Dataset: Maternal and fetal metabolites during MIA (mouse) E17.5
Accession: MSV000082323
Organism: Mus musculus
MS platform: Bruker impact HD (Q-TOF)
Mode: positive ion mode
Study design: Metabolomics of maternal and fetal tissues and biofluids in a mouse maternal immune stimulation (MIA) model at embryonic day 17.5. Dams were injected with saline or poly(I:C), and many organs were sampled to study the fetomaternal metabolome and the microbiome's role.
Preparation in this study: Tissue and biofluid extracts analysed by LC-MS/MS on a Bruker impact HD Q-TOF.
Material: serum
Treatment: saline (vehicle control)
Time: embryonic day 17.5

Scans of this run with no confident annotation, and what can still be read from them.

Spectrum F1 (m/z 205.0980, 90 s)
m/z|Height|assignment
117.0588|0.027|
117.9702|0.044|
118.0649|0.200|C8H8N+ (piece *c1c[nH]c2ccccc12)
118.1085|0.031|
126.0482|0.056|
130.0669|0.096|
133.0802|0.050|
142.0661|0.048|C10H8N+ (CH5NO2 lost)
143.0534|0.062|
144.0757|0.131|
145.9285|0.033|
146.0592|0.298|C9H8NO+ (C2H5NO lost)
159.0878|0.261|
170.0566|0.046|
180.9623|0.050|
183.0172|0.037|
188.0707|1.000|C11H10NO2+ (NH3 lost)
189.0757|0.177|
201.9714|0.063|
202.9592|0.075|
205.1008|0.133|
Which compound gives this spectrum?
[M+H]+ of C11H12N2O2, probably Tryptophan, NC(Cc1c[nH]c2ccccc12)C(=O)O. Class: Indoles and derivatives. This scan alone may not settle the call. (p = 0.87).
Ranked candidates for C11H12N2O2 [M+H]+: Tryptophan, NC(Cc1c[nH]c2ccccc12)C(=O)O (0.87); something else (0.13)

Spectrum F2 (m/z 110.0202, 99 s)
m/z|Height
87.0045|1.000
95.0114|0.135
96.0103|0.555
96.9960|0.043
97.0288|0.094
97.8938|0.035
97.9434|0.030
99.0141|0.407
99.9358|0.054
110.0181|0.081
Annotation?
Likely magnesium adduct ion: MgC2H7O2Na+. This scan alone may not settle the call. (p = 0.79)

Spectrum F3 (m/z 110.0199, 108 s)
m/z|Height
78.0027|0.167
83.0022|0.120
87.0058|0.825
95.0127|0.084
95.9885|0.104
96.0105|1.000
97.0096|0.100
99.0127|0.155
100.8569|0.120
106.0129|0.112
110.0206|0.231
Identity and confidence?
Likely magnesium adduct ion: MgC2H7O2Na+. This scan alone may not settle the call. (p = 0.80)

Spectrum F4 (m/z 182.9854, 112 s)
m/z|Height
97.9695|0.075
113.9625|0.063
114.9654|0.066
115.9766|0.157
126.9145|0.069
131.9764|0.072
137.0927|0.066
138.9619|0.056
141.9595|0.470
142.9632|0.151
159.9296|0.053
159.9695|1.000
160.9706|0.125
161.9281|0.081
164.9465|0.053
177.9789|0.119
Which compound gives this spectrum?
Likely inorganic or metal-containing ion. (p = 0.80)

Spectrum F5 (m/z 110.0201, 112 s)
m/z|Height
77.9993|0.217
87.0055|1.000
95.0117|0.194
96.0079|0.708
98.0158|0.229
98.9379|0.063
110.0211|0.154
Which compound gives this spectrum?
Likely magnesium adduct ion: MgC2H7O2Na+. This scan alone may not settle the call. (p = 0.79)

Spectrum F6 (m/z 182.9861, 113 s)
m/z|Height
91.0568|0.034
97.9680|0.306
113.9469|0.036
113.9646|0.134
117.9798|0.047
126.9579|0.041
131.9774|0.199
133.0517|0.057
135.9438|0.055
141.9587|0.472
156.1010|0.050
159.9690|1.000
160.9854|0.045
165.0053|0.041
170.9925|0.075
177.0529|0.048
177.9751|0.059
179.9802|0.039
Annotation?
Likely inorganic or metal-containing ion. (p = 0.80)

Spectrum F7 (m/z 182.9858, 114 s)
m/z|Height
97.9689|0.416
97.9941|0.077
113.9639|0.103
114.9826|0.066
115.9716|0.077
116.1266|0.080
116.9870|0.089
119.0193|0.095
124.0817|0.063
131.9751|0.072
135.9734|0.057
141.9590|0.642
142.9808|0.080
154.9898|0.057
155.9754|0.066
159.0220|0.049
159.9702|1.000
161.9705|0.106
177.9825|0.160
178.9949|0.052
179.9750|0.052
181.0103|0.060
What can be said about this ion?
Likely inorganic or metal-containing ion. (p = 0.80)

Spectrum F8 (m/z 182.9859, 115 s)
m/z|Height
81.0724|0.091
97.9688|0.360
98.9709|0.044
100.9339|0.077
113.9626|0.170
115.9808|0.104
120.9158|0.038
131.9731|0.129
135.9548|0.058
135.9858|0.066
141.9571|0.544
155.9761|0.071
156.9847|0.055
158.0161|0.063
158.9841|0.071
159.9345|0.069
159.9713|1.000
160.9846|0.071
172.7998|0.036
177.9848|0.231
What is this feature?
Likely inorganic or metal-containing ion. (p = 0.80)

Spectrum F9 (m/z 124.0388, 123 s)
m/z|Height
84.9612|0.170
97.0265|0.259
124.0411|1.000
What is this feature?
Best ion formula, uncertain: C6H6NO2+. This scan alone may not settle the call.

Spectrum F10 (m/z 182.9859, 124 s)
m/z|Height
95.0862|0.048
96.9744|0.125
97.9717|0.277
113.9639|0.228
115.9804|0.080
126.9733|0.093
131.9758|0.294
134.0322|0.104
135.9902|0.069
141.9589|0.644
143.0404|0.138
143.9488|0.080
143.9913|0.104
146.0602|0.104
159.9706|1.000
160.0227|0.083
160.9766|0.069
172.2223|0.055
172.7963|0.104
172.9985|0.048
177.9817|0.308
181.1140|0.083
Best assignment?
Likely inorganic or metal-containing ion. (p = 0.80)

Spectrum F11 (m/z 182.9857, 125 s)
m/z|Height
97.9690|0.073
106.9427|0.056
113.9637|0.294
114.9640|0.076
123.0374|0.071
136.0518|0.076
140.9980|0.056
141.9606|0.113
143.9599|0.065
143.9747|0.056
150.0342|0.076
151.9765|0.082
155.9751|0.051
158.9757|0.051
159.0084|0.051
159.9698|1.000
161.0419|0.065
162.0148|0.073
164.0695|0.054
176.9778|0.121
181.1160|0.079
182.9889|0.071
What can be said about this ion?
Likely inorganic or metal-containing ion. This scan alone may not settle the call. (p = 0.78)

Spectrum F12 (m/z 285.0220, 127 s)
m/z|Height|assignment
92.0509|0.101|
107.0871|0.025|
108.0438|0.128|C6H6NO+
109.0533|0.029|
127.8907|0.030|
130.0176|0.074|C4H5ClN3+
133.0747|0.020|
143.0060|0.025|
145.0179|0.022|
155.9309|0.034|
156.0118|0.821|C6H6NO2S+
157.0201|0.044|
158.9836|0.023|
165.0236|0.033|
209.8825|0.020|
226.0944|0.031|
252.0545|0.022|
265.1265|0.029|
267.1816|0.023|
281.3264|0.024|
283.1048|0.020|
285.0228|1.000|C10H10ClN4O2S+ precursor
What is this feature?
[M+H]+ of C10H9ClN4O2S; best candidate, uncertain: Sulfachloropyridazine, Nc1ccc(S(=O)(=O)Nc2ccc(Cl)nn2)cc1. Class: Benzene and substituted derivatives. (p = 0.56).
Ranked candidates for C10H9ClN4O2S [M+H]+: Sulfachloropyridazine, Nc1ccc(S(=O)(=O)Nc2ccc(Cl)nn2)cc1 (0.56); Sulfaclozine, Nc1ccc(S(=O)(=O)Nc2cncc(Cl)n2)cc1 (0.04); something else (0.40)

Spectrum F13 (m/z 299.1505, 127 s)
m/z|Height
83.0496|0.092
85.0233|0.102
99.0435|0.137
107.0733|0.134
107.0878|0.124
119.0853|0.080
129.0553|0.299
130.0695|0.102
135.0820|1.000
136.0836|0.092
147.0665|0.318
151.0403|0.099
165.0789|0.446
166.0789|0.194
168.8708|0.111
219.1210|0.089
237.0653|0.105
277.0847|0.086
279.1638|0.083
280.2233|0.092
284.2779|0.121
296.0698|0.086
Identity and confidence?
Best ion formula, uncertain: C15H23O6+. This scan alone may not settle the call. Much of the strong signal is not assigned to this ion.

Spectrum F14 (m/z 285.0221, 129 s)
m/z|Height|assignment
130.0151|0.082|
132.9754|0.062|
152.0532|0.074|C8H10NS+
156.0123|1.000|C6H6NO2S+
195.1340|0.086|
207.0842|0.078|
218.7942|0.086|
241.9327|0.074|
242.0199|0.062|
258.0197|0.141|
262.9391|0.117|
262.9953|0.070|
270.8894|0.141|
283.1839|0.098|
283.2206|0.051|
285.0234|0.375|C10H10ClN4O2S+ precursor
Best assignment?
[M+H]+ of C10H9ClN4O2S; probably Sulfaclozine, Nc1ccc(S(=O)(=O)Nc2cncc(Cl)n2)cc1 or a near isomer. Class: Benzene and substituted derivatives. (p = 0.88).
Ranked candidates for C10H9ClN4O2S [M+H]+: Sulfaclozine, Nc1ccc(S(=O)(=O)Nc2cncc(Cl)n2)cc1 (0.39); Sulfachloropyridazine, Nc1ccc(S(=O)(=O)Nc2ccc(Cl)nn2)cc1 (0.34); something else (0.27)

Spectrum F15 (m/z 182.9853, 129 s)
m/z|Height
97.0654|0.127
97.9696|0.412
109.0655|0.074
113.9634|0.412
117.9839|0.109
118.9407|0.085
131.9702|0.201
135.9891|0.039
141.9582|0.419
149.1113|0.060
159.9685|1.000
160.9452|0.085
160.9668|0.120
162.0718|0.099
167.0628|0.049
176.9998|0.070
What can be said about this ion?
Likely inorganic or metal-containing ion. (p = 0.80)

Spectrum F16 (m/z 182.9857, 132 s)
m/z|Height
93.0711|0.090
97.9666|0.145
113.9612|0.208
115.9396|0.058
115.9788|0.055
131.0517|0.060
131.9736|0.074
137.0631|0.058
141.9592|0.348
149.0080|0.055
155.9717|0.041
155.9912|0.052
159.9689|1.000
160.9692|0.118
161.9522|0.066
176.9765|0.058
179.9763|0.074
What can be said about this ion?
Likely inorganic or metal-containing ion. (p = 0.80)

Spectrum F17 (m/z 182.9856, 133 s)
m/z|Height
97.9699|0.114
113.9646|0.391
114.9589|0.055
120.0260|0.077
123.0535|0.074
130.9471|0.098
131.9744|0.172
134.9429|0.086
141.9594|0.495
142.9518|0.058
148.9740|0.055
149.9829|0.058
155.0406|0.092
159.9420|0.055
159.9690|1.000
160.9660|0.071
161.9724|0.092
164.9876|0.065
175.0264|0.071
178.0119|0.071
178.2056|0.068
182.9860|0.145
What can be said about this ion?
Likely inorganic or metal-containing ion. (p = 0.80)

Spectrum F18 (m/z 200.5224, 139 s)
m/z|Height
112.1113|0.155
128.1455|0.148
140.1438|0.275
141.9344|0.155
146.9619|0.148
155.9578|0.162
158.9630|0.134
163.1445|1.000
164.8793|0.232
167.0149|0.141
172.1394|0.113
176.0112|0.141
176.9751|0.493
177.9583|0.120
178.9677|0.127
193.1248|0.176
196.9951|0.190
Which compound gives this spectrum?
No confident formula. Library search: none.

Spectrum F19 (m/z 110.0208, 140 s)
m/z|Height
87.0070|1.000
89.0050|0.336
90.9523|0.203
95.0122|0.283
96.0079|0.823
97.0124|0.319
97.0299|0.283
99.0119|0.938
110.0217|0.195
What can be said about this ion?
No confident formula. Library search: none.

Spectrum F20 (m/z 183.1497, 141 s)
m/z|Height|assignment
96.9628|0.042|
97.9719|0.028|
113.9649|0.082|
115.9624|0.028|
115.9823|0.062|
131.9727|0.091|
132.9617|0.047|
136.9538|0.042|
139.9926|0.032|
141.9263|0.037|
141.9566|0.150|
144.9932|0.033|
156.1090|0.063|
156.1386|1.000|C9H18NO+ (HCN lost)
159.9710|0.175|
161.1021|0.123|
173.0920|0.053|
177.9759|0.068|
179.0007|0.048|
181.0738|0.035|
181.1165|0.028|
183.1495|0.348|C10H19N2O+ precursor
Which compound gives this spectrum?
C10H19N2O+; most likely C10H18N2O as [M+H]+. No structure assigned. This scan alone may not settle the call. (p = 0.86)

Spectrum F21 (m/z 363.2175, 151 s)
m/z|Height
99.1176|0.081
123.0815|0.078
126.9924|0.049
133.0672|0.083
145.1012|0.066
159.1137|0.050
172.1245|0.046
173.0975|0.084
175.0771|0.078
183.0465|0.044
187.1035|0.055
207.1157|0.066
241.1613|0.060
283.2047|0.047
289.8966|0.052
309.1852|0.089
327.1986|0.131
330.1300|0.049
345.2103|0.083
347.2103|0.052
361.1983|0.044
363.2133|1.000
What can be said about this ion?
C21H31O5+; most likely C21H30O5 as [M+H]+. No structure assigned.

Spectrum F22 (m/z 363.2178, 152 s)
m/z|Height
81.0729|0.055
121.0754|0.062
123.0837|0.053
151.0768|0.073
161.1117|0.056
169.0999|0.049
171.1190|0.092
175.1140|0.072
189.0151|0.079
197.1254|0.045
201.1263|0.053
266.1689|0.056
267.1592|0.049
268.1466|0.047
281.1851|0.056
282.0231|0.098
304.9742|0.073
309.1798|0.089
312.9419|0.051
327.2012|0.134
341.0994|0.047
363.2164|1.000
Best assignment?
Best ion formula, uncertain: C21H31O5+.
